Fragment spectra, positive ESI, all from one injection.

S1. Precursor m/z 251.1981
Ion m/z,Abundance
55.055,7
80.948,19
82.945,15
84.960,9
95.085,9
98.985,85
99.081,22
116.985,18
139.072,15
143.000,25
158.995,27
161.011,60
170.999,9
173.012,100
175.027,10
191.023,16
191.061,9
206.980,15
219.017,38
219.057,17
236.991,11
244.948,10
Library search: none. Formula: undetermined. By mass alone: 99.081 C6H11O+. The spectrum may be mixed. RT = 15.0 min CE 32.

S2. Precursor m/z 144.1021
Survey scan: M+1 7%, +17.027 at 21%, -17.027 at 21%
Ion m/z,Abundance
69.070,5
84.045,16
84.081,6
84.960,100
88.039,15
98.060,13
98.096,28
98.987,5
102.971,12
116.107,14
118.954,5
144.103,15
Composition C7H14NO2+; not identified further. RT = 15.0 min CE 32.

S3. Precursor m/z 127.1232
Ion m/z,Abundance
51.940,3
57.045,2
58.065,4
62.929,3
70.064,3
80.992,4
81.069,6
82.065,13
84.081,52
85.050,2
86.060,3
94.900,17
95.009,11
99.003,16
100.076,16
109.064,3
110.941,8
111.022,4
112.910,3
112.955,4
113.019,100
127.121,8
Ion formula probably C7H15N2+. This spectrum alone may not be enough to confirm it. Much of the strong signal is not assigned to this ion. The spectrum may be mixed. RT = 15.0 min CE 32.

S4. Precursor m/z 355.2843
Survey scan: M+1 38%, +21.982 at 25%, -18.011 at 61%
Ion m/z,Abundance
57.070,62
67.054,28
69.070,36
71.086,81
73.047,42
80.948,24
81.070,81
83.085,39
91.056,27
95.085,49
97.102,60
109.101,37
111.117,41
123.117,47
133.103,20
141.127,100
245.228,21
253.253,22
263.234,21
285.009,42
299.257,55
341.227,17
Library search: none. Formula: undetermined. By mass alone: 141.127 C9H17O+, 123.117 C9H15+, 111.117 C8H15+, 109.101 C8H13+, 95.085 C7H11+, 83.085 C6H11+, 81.070 C6H9+, 71.086 C5H11+, 69.070 C5H9+, 67.054 C5H7+, 57.070 C4H9+. RT = 15.0 min CE 32.

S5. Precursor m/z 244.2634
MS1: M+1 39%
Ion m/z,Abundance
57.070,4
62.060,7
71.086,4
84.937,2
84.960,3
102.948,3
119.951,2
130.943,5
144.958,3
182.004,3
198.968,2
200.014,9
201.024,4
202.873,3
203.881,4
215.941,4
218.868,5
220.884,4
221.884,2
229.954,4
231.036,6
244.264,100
C15H34NO+; most likely C15H33NO as [M+H]+. No structure assigned. RT = 15.0 min CE 32.

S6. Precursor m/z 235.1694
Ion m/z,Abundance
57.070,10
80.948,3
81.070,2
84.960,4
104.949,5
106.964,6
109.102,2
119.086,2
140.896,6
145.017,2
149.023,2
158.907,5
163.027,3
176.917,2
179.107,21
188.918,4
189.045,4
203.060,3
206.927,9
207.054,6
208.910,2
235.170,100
Composition C15H23O2+; not identified further. The spectrum may be mixed. RT = 15.0 min CE 32.

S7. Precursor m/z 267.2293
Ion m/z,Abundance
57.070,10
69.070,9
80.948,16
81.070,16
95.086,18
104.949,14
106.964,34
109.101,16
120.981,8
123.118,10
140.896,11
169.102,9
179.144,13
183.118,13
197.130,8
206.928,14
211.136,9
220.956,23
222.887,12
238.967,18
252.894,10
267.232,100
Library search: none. Formula: undetermined. By mass alone: 57.070 C4H9+. The spectrum may be mixed. RT = 15.0 min CE 32.

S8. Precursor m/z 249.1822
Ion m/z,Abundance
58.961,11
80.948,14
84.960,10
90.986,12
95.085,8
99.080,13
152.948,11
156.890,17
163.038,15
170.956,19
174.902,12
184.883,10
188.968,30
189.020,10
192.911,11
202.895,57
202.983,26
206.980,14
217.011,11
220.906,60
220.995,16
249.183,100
Likely inorganic or metal-containing ion. The spectrum may be mixed. RT = 15.0 min CE 32.

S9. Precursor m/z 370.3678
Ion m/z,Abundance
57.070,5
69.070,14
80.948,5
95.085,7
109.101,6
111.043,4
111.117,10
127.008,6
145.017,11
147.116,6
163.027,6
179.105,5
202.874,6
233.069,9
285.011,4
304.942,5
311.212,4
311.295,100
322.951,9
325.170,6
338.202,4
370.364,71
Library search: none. Formula candidates: C23H48NO2+ (score 0.70, explains 45%). If right, neutral C23H47NO2, [M+H]+. If C23H48NO2+: assigned ions: 311.295 C20H39O2+, 147.116 C11H15+, 111.117 C8H15+, 109.101 C8H13+, 95.085 C7H11+, 69.070 C5H9+, 57.070 C4H9+. Mass differences fit C3H9N to 311.295. The spectrum may be mixed. RT = 15.0 min CE 32.

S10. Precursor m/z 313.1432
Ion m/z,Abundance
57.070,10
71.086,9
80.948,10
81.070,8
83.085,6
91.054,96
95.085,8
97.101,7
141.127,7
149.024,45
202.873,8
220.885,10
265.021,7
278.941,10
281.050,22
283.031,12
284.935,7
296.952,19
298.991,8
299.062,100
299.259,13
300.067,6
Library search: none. Formula: undetermined. By mass alone: 141.127 C9H17O+, 97.101 C7H13+, 95.085 C7H11+, 91.054 C7H7+, 83.085 C6H11+, 81.070 C6H9+, 71.086 C5H11+, 57.070 C4H9+. Often a marker: 91.054 (benzyl or tropylium); isomers are possible. The spectrum may be mixed. RT = 15.0 min CE 32.

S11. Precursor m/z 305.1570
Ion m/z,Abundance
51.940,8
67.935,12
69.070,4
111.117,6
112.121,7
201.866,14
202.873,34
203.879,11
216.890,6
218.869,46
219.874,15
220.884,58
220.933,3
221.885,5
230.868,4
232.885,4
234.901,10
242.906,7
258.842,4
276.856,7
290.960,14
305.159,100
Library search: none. Formula: undetermined. By mass alone: 111.117 C8H15+, 69.070 C5H9+. The spectrum may be mixed. RT = 15.0 min CE 32.

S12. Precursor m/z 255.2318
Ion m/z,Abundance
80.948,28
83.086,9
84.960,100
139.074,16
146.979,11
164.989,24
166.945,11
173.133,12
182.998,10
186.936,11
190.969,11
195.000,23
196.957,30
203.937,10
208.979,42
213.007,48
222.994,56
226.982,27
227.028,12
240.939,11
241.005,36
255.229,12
Ion formula probably C16H31O2+. This spectrum alone may not be enough to confirm it. Much of the strong signal is not assigned to this ion. The spectrum may be mixed. RT = 15.0 min CE 32.

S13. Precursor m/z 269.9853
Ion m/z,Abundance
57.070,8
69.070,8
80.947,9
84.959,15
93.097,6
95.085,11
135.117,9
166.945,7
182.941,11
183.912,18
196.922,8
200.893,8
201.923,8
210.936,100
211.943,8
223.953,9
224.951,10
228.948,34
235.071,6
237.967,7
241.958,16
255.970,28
Likely inorganic or metal-containing ion. RT = 15.0 min CE 32.

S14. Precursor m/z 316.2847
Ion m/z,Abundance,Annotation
57.070,26,C4H9+
70.065,20,C4H8N+
71.086,20,C5H11+
74.060,6,C3H8NO+
79.074,6,
85.101,12,C6H13+
88.076,65,C4H10NO+
102.092,7,C5H12NO+
106.086,100,C4H12NO2+
134.081,8,C5H12NO3+ (C13H26 lost)
256.264,7,C16H34NO+ (C2H4O2 lost)
298.311,17,
C18H38NO3+; most likely C18H37NO3 as [M+H]+. No structure assigned. The spectrum may be mixed. RT = 15.0 min CE 32.
Chance of each structure for C18H37NO3 [M+H]+: 25% N,N-bis(2-hydroxyethyl)tetradecanamide, CCCCCCCCCCCCCC(=O)N(CCO)CCO; 75% none of these

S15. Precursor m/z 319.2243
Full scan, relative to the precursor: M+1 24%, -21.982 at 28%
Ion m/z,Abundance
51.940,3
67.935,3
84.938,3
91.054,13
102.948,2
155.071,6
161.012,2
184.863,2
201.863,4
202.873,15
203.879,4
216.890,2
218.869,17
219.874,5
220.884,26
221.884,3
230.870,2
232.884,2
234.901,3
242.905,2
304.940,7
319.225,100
Ion formula probably C18H32NaO3+. This ion alone may not settle the call. RT = 15.0 min CE 32.

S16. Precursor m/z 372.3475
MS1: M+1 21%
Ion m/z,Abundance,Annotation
57.070,3,
69.070,3,
73.046,3,
80.948,5,
86.097,2,
90.920,2,
91.057,2,
111.116,3,
145.017,3,
203.878,3,
283.263,100,C18H35O2+ (C4H11NO lost)
286.006,3,
305.943,4,
313.304,2,
323.948,3,
326.169,3,
334.329,2,
341.179,7,
356.071,3,
372.349,36,C22H46NO3+ (precursor)
Ion formula probably C22H46NO3+. This ion alone may not settle the call. RT = 15.0 min CE 32.

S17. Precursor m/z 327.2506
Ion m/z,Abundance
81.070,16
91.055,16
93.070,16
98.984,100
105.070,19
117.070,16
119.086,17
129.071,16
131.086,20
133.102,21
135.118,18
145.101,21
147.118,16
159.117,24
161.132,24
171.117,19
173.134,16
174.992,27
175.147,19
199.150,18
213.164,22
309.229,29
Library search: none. Formula: undetermined. By mass alone: 119.086 C9H11+, 117.070 C9H9+, 105.070 C8H9+, 93.070 C7H9+, 91.055 C7H7+, 81.070 C6H9+. Often a marker: 91.055 (benzyl or tropylium); isomers are possible. The spectrum may be mixed. RT = 15.1 min CE 32.

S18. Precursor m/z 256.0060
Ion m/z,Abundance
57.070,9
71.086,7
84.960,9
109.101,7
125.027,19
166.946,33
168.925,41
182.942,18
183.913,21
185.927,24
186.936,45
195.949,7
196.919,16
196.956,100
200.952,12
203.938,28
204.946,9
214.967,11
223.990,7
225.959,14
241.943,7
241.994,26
Likely inorganic or metal-containing ion. RT = 15.1 min CE 32.

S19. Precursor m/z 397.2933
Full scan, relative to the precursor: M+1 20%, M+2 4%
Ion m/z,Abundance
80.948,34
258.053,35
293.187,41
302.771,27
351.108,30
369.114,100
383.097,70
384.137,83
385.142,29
Ion formula probably C23H41O5+. A better scan would help confirm this. Much of the strong signal is not assigned to this ion. RT = 15.1 min CE 32.

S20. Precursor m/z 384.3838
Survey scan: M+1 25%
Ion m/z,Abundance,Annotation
57.070,7,C4H9+
69.045,10,
71.085,9,C5H11+
72.081,15,C4H10N+
80.948,20,
100.112,100,C6H14N+
118.123,14,C6H16NO+
311.295,89,C20H39O2+ (C4H11N lost)
352.164,8,
353.165,10,
Tentatively Diethylaminoethyl stearate, CCCCCCCCCCCCCCCCCC(=O)OCCN(CC)CC or a related isomer (C24H49NO2, [M+H]+). Class: Fatty Acyls. RT = 15.1 min CE 32.
Chance of each structure for C24H49NO2 [M+H]+: 50% Diethylaminoethyl stearate, CCCCCCCCCCCCCCCCCC(=O)OCCN(CC)CC; 50% none of these

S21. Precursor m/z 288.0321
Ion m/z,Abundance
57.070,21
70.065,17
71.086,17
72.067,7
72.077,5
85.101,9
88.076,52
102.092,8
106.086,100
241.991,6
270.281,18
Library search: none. Formula: undetermined. By mass alone: 85.101 C6H13+, 71.086 C5H11+, 70.065 C4H8N+, 57.070 C4H9+. Often a marker: 70.065 (proline immonium); isomers are possible. The spectrum may be mixed. RT = 15.1 min CE 32.

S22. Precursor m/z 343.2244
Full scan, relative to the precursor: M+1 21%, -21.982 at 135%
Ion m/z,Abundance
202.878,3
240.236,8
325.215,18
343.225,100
Ion formula probably C20H32NaO3+. RT = 15.1 min CE 32.

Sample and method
Sample origin: Homo sapiens
Instrument: Thermo Q Exactive HF-X Orbitrap
Birth outcome: Live birth
Material: seminal plasma
Clinical group: low semen quality
Sample metadata: chromatography: Reversed phase; Acquity UPLC HSS T3 C18 (100 x 2.1mm, 1.8um); seminal quality: LSQ
Project: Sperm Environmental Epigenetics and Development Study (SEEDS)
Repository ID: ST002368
